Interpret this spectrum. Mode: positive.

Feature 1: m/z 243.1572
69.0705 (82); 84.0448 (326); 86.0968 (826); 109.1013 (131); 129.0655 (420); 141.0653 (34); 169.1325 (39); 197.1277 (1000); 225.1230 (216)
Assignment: Low-mass fragments fit 86.0968 C5H12N+. Often a marker: 86.0968 (leucine or isoleucine immonium); isomers are possible. Eluted at 659 s.

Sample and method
Source: Streptomyces coelicolor
Acquired on: Diones UltiMate 3000
Preparation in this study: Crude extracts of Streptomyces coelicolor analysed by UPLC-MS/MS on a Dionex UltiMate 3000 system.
Data set: Streptomyces data August 2019
